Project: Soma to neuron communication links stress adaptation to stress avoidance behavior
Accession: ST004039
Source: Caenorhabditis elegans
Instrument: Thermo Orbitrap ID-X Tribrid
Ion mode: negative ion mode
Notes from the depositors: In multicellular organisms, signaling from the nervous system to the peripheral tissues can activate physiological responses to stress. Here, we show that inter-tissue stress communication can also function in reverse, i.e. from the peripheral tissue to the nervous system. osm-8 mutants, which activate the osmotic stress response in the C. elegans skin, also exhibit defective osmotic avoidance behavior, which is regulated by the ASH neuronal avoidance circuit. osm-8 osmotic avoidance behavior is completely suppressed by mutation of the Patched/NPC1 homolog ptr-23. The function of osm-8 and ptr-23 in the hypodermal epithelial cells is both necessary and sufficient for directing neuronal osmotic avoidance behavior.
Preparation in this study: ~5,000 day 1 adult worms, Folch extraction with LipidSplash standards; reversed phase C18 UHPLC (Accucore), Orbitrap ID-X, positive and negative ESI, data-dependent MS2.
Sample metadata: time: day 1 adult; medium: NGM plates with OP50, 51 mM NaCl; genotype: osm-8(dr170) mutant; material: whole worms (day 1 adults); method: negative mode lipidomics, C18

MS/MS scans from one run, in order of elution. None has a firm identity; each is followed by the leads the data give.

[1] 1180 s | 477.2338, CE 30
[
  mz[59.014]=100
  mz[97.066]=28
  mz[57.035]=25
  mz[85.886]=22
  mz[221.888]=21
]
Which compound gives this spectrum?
Tentative composition C22H37O11-. The spectrum may be mixed.
Peaks:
  97.066 C6H9O-
  59.014 C2H3O2-
  57.035 C3H5O-

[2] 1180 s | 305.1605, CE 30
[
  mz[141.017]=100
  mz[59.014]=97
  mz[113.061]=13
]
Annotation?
Tentative composition C14H25O7-. A better scan would help confirm this. The spectrum may be mixed.
Peaks:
  113.061 C6H9O2- (loss of C8H16O5)
  59.014 C2H3O2-

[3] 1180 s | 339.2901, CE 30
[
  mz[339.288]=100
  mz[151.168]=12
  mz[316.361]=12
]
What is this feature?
Tentative composition C21H39O3-. A better scan would help confirm this. The spectrum may be mixed.

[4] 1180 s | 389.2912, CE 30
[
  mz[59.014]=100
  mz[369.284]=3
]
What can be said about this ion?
Ranked ion formulas (unconfirmed): C21H41O6- 0.29. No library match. The spectrum may be mixed.

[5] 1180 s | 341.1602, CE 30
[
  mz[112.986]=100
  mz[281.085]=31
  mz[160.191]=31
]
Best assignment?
Tentative composition C17H25O7-. A better scan would help confirm this. Much of the strong signal is not assigned to this ion. The spectrum may be mixed.

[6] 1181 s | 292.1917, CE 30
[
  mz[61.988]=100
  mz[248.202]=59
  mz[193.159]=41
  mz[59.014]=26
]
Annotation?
Tentative composition C17H26NO3-. This ion alone may not settle the call.
Peaks:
  248.202 C16H26NO- (loss of CO2)
  193.159 C13H21O- (loss of C4H5NO2)
  59.014 C2H3O2-

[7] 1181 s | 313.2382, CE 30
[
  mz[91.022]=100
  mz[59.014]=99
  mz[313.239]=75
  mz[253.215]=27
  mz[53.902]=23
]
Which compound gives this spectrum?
Composition C18H33O4-; not identified further. The spectrum may be mixed.

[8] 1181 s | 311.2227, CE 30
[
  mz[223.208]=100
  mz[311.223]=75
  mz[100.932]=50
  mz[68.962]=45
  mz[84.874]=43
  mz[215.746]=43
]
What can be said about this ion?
Tentative composition C18H31O4-. The spectrum may be mixed.

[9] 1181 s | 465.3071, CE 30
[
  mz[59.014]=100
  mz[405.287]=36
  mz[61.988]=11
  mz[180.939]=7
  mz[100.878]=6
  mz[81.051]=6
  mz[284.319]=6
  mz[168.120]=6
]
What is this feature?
Neutral losses: C2H4O2 to 405.287. Formula: undetermined. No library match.

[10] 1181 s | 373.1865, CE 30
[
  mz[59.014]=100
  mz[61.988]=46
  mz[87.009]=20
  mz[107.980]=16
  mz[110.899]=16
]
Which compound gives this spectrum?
Tentative composition C18H29O8-.
Peaks:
  87.009 C3H3O3-
  59.014 C2H3O2-

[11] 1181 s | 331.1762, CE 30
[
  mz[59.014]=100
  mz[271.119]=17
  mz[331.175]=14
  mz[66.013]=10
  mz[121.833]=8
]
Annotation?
Composition C16H27O7-; not identified further. A better scan would help confirm this. The spectrum may be mixed.
Peaks:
  331.175 precursor
  271.119 C13H19O6- (loss of C3H8O)
  59.014 C2H3O2-

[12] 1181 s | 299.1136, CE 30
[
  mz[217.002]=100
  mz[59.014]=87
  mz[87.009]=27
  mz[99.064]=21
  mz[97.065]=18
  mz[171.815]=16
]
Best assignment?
Tentative composition C14H19O7-. A better scan would help confirm this. The spectrum may be mixed.

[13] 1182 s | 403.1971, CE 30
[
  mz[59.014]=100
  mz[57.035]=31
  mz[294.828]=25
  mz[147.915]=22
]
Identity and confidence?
Composition C19H31O9-; not identified further. A better scan would help confirm this. The spectrum may be mixed.
Peaks:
  59.014 C2H3O2-
  57.035 C3H5O-

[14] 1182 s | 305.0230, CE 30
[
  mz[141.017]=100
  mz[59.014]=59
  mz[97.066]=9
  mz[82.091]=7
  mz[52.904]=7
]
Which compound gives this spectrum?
Reads as salt cluster ion (C8H12O8Na3-). A better scan would help confirm this. The spectrum may be mixed.

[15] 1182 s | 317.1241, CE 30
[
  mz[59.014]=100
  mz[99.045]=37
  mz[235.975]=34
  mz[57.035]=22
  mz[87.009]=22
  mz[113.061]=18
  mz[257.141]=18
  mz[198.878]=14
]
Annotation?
Composition C14H21O8-; not identified further. A better scan would help confirm this. The spectrum may be mixed.
Peaks:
  113.061 C6H9O2-
  99.045 C5H7O2-
  87.009 C3H3O3-
  59.014 C2H3O2-
  57.035 C3H5O-

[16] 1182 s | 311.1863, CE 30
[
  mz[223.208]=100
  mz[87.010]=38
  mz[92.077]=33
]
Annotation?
Composition C17H27O5-; not identified further. A better scan would help confirm this. The spectrum may be mixed.

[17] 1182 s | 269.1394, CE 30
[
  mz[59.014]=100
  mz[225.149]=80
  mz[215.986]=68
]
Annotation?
Tentative composition C14H21O5-. A better scan would help confirm this. The spectrum may be mixed.
Peaks:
  225.149 C13H21O3- (loss of CO2)
  59.014 C2H3O2-

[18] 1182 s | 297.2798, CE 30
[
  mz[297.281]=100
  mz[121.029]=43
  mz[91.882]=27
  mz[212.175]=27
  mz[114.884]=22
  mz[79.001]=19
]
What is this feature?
Tentative composition C19H37O2-. A better scan would help confirm this. The spectrum may be mixed.

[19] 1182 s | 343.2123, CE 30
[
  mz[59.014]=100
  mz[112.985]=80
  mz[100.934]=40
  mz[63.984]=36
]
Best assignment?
Tentative composition C18H31O6-. Much of the strong signal is not assigned to this ion. The spectrum may be mixed.

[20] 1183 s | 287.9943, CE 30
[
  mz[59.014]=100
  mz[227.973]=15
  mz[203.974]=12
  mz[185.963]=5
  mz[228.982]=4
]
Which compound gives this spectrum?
Neutral losses: C2H4O2 to 227.973. Ranked ion formulas (unconfirmed): C6H11NO8PS- 0.87. The first would be C6H12NO8PS as [M-H]-. If C6H11NO8PS-: fragment formulas: 227.973 C4H7NO6PS-, 203.974 C2H7NO6PS-, 185.963 C2H5NO5PS-, 59.014 C2H3O2-. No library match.

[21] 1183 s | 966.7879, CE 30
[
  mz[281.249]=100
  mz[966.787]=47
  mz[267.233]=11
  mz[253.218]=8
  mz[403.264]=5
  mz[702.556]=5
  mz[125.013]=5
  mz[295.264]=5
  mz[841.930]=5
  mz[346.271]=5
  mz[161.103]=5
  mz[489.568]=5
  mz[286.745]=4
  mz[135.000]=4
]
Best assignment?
Likely formula C57H110NO8P ([M-H]-, ion C57H109NO8P-). Class: Glycerophospholipids.
Peaks:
  966.787 precursor
  403.264 C28H35O2-
  295.264 C19H35O2-
  281.249 C18H33O2-
  267.233 C17H31O2-
  253.218 C16H29O2-
Structure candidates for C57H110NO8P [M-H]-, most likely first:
  CCCCCCCCC=CCCCCCCCC(=O)OC(COC=CCCCCCCCCCCCCCCCC)COP(=O)(O)OCCNC(=O)CCCCCCCCCCCCCCC 12%
  CCCCCCCCCCCC=CCCCCC(=O)OC(COC=CCCCCCCCCCCCCCC)COP(=O)(O)OCCNC(=O)CCCCCCCCCCCCCCCCC 7%
  CCCCCCCCC=CCCCCCCCC(=O)OC(COC=CCCCCCCCCCCCCCCCCCCCCCCCCCC)COP(=O)(O)OCCNC(=O)CCCCC 4%
  CCCCCCCCC=CCCCCCCCC(=O)OC(COC=CCCCCCCCCCCCCCCCCCCCC)COP(=O)(O)OCCNC(=O)CCCCCCCCCCC 3%
  CCCCCCC=CCCCCCCCC(=O)OC(COCCCCCCCCCCCCCCCCCC)COP(=O)(O)OCCNC(=O)CCCCCCCC=CCCCCCCCC 3%
  other 71%

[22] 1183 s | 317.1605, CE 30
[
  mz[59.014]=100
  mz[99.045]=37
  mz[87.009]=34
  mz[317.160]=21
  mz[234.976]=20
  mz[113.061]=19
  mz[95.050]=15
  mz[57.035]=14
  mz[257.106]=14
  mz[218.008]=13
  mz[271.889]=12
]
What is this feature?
Tentative composition C15H25O7-.
Peaks:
  317.160 precursor
  113.061 C6H9O2-
  99.045 C5H7O2-
  95.050 C6H7O-
  87.009 C3H3O3-
  59.014 C2H3O2-
  57.035 C3H5O-

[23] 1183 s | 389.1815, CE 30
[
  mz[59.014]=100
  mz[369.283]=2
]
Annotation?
Tentative composition C18H29O9-. The spectrum may be mixed.
Peaks:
  59.014 C2H3O2-

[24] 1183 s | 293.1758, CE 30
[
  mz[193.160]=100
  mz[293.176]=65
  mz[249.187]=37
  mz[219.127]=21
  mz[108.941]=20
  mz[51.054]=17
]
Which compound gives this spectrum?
Likely formula C17H26O4 ([M-H]-, ion C17H25O4-).
Peaks:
  293.176 precursor
  193.160 C13H21O- (loss of C4H4O3)

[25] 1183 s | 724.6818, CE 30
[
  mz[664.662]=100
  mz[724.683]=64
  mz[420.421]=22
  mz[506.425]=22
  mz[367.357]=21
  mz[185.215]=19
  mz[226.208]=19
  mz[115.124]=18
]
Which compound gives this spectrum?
Likely the lipid Cer 43:0;O2 (C43H87NO3, [M+CH3COO]-).
Peaks:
  724.683 precursor
  664.662 C43H86NO3- (loss of C2H4O2)
  420.421 C28H54NO-
  367.357 C24H47O2-
